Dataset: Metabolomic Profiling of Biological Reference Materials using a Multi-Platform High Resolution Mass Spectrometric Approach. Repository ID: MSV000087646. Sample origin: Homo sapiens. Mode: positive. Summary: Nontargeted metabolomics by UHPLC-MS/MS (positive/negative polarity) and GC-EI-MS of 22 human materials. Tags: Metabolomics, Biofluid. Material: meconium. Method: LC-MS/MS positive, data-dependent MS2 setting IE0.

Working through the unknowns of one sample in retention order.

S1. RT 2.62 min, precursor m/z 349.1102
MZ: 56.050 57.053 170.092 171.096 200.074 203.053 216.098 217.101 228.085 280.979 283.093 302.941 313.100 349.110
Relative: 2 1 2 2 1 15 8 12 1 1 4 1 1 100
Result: Precursor loses C6H10O4 to 203.053. Low-mass fragments fit 170.092 C7H12N3O2+, 56.050 C3H6N+. No formula scored well. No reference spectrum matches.

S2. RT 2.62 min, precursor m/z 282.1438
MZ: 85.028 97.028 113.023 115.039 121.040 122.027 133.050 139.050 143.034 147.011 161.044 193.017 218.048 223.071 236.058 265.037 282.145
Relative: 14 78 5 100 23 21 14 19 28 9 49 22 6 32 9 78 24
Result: Precursor loses C3H9N to 223.071. Low-mass fragments fit 143.034 C6H7O4+, 139.050 C6H7N2O2+, 133.050 C5H9O4+, 115.039 C5H7O3+, 113.023 C5H5O3+, 97.028 C5H5O2+, 85.028 C4H5O2+. No formula scored well. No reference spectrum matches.

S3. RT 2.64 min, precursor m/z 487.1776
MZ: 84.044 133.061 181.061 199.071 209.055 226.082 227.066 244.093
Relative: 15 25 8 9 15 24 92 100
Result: Tentative composition C18H27N6O10+. Estimated probability 0.54.
Fragment ions: 84.044 = C4H6NO+ | 133.061 = C4H9N2O3+ | 181.061 = C8H9N2O3+ | 199.071 = C8H11N2O4+ | 209.055 = C9H9N2O4+ | 226.082 = C9H12N3O4+ | 227.066 = C9H11N2O5+ | 244.093 = C9H14N3O5+

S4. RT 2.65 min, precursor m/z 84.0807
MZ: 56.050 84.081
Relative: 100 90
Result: C5H10N+; most likely C5H9N as [M+H]+. No structure assigned. A better scan would help confirm this. Estimated probability 0.90.
Structure candidates for C5H9N [M+H]+, most likely first: Pentanenitrile, CCCCC#N (29%) | 2-Methylbutyronitrile, CCC(C)C#N (6%) | 1-methyl-1-azaspiro[2.2]pentane, CN1CC12CC2 (3%) | other (62%)
Fragment ions: 56.050 = C3H6N+ (loss of C2H4) | 84.081 = C5H10N+ precursor

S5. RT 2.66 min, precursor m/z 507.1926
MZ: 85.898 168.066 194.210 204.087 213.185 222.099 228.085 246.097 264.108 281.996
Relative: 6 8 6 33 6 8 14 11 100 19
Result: Low-mass fragments fit 168.066 C8H10NO3+. Ranked ion formulas (unconfirmed): C19H31N4O12+ (score 0.18, explains 88%). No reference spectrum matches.

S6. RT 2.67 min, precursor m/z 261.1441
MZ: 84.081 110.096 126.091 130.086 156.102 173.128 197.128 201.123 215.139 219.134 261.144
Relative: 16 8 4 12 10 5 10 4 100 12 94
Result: Tentatively CC(=O)NC(CCCCNC(C)C(=O)O)C(=O)O or a related isomer (C11H20N2O5, [M+H]+). Likely class: Carboxylic acids and derivatives. Estimated probability 0.62.
Structure candidates for C11H20N2O5 [M+H]+, most likely first: CC(=O)NC(CCCCNC(C)C(=O)O)C(=O)O (38%) | other (62%)
Fragment ions: 84.081 = C5H10N+ (loss of C6H11NO5) | 110.096 = C7H12N+ (loss of C4H9NO5) | 126.091 = C7H12NO+ (loss of C4H9NO4) | 130.086 = C6H12NO2+ (loss of C5H9NO3) | 156.102 = C8H14NO2+ (loss of C3H7NO3) | 173.128 = C8H17N2O2+ (loss of C3H4O3) | 197.128 = C10H17N2O2+ (loss of CH2O2 + H2O) | 201.123 = C9H17N2O3+ (loss of C2H4O2) | 215.139 = C10H19N2O3+ (loss of CH2O2) | 219.134 = C9H19N2O4+ (loss of C2H2O) | 261.144 = C11H21N2O5+ precursor

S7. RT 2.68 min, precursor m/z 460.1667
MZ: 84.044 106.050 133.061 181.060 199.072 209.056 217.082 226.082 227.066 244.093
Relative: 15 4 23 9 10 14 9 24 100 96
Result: Low-mass fragments fit 84.044 C4H6NO+. Often a marker: 84.044 (glutamate or glutamine fragment); isomers are possible. No formula scored well. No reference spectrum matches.

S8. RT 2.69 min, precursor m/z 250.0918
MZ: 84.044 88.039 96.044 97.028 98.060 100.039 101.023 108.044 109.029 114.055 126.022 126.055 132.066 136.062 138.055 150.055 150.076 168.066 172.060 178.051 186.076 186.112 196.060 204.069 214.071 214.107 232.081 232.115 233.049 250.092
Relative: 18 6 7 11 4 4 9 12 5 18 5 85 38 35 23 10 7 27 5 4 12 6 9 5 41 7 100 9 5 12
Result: C9H16NO7+; most likely C9H15NO7 as [M+H]+. No structure assigned. Estimated probability 0.85.
Fragment ions: 84.044 = C4H6NO+ (loss of C5H10O6) | 88.039 = C3H6NO2+ (loss of C6H10O5) | 96.044 = C5H6NO+ (loss of C4H10O6) | 97.028 = C5H5O2+ (loss of C4H11NO5) | 98.060 = C5H8NO+ (loss of C4H8O6) | 100.039 = C4H6NO2+ (loss of C5H10O5) | 101.023 = C4H5O3+ (loss of C5H11NO4) | 108.044 = C6H6NO+ (loss of C3H10O6) | 109.029 = C6H5O2+ (loss of C3H11NO5) | 114.055 = C5H8NO2+ (loss of C4H8O5) | 126.055 = C6H8NO2+ (loss of C3H8O5) | 132.066 = C5H10NO3+ (loss of C4H6O4) | 138.055 = C7H8NO2+ (loss of C2H8O5) | 150.055 = C8H8NO2+ (loss of CH8O5) | 150.076 = C5H12NO4+ (loss of C4H4O3) | 168.066 = C8H10NO3+ (loss of CH6O4) | 172.060 = C7H10NO4+ (loss of C2H6O3) | 178.051 = C9H8NO3+ (loss of H8O4) | 186.076 = C8H12NO4+ (loss of CH2O2 + H2O) | 196.060 = C9H10NO4+ (loss of 3 H2O) | 214.071 = C9H12NO5+ (loss of 2 H2O) | 232.081 = C9H14NO6+ (loss of H2O) | 250.092 = C9H16NO7+ precursor

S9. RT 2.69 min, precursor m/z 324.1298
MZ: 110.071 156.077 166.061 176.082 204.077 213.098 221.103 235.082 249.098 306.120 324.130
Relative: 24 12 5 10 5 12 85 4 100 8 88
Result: Tentatively Anorexigenic peptide, O=C(O)CNC(=O)C(Cc1cnc[nH]1)NC(=O)C1CCC(=O)N1 or a related isomer (C13H17N5O5, [M+H]+). Estimated probability 0.63.
Structure candidates, most likely first: Anorexigenic peptide, O=C(O)CNC(=O)C(Cc1cnc[nH]1)NC(=O)C1CCC(=O)N1 as [M+H]+ (63%) | NC(CCC(=O)O)C(=O)NC(Cc1cnc[nH]1)C(=O)NCC(=O)O as [M+H-H2O]+ (5%) | other (32%)
Fragment ions: 110.071 = C5H8N3+ | 156.077 = C6H10N3O2+ (loss of C7H8N2O3) | 166.061 = C7H8N3O2+ (loss of C6H10N2O3) | 176.082 = C9H10N3O+ (loss of C4H8N2O4) | 204.077 = C10H10N3O2+ (loss of C3H8N2O3) | 213.098 = C8H13N4O3+ (loss of C5H5NO2) | 221.103 = C10H13N4O2+ (loss of C3H5NO3) | 235.082 = C10H11N4O3+ (loss of C3H7NO2) | 249.098 = C11H13N4O3+ (loss of C2H5NO2) | 306.120 = C13H16N5O4+ (loss of H2O) | 324.130 = C13H18N5O5+ precursor

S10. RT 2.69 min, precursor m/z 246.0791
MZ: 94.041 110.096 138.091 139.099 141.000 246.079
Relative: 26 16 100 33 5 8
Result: C10H16NO4S+; most likely C10H15NO4S as [M+H]+. No structure assigned. Estimated probability 0.75.
Fragment ions: 94.041 = C6H6O+• | 110.096 = C7H12N+ (loss of C3H4O4S) | 138.091 = C8H12NO+ (loss of C2H4O3S) | 141.000 = C6H5O2S+ (loss of C4H11NO2) | 246.079 = C10H16NO4S+ precursor

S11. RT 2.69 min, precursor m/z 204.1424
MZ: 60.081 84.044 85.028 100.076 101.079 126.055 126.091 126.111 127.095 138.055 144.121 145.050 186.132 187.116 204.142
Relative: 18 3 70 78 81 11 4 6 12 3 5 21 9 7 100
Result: Ion formula C9H19N2O3+; adduct and structure open. What was isolated is the M+1 isotope of that ion. Estimated probability 0.96.

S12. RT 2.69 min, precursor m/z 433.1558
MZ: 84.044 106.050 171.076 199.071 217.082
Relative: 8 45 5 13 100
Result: C16H25N4O10+; most likely C8H12N2O5 as [2M+H]+. No structure assigned. Likely class: Carboxylic acids and derivatives. This ion alone may not settle the call. Estimated probability 0.79.
Fragment ions: 84.044 = C4H6NO+ | 106.050 = C3H8NO3+ | 171.076 = C7H11N2O3+ | 199.071 = C8H11N2O4+ | 217.082 = C8H13N2O5+

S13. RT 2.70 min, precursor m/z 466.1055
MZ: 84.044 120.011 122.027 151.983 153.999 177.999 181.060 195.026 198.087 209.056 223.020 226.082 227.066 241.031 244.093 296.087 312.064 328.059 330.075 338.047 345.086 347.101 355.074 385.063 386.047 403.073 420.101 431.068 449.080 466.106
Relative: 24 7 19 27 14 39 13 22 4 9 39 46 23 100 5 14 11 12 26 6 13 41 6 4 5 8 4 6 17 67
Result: Precursor loses NH3 to 449.080. Low-mass fragments fit 84.044 C4H6NO+. Often a marker: 84.044 (glutamate or glutamine fragment); isomers are possible. No formula scored well. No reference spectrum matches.

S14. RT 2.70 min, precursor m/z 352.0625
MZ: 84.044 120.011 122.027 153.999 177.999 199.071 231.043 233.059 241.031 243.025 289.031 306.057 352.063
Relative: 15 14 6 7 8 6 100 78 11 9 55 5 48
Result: C11H18N3O6S2+; most likely C11H17N3O6S2 as [M+H]+. No structure assigned. Estimated probability 0.86.
Fragment ions: 84.044 = C4H6NO+ | 120.011 = C3H6NO2S+ | 122.027 = C3H8NO2S+ | 153.999 = C3H8NO2S2+ (loss of C8H10N2O4) | 177.999 = C5H8NO2S2+ (loss of C6H10N2O4) | 199.071 = C8H11N2O4+ (loss of C3H7NO2S2) | 231.043 = C8H11N2O4S+ (loss of C3H7NO2S) | 233.059 = C8H13N2O4S+ (loss of C3H5NO2S) | 241.031 = C6H13N2O4S2+ (loss of C5H5NO2) | 243.025 = C9H11N2O2S2+ (loss of C2H7NO4) | 289.031 = C10H13N2O4S2+ (loss of CH5NO2) | 306.057 = C10H16N3O4S2+ (loss of CH2O2) | 352.063 = C11H18N3O6S2+ precursor

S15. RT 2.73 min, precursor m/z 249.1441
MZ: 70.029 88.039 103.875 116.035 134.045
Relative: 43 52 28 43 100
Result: C10H21N2O5+; most likely C10H20N2O5 as [M+H]+. No structure assigned. Likely class: Carboxylic acids and derivatives. A better scan would help confirm this. Estimated probability 0.81.
Fragment ions: 70.029 = C3H4NO+ (loss of C7H17NO4) | 88.039 = C3H6NO2+ (loss of C7H15NO3) | 116.035 = C4H6NO3+ (loss of C6H15NO2) | 134.045 = C4H8NO4+ (loss of C6H13NO)

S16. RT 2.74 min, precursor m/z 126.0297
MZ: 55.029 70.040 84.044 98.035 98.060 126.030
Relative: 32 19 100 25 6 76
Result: Ion formula C4H4N3O2+; adduct and structure open. A better scan would help confirm this.
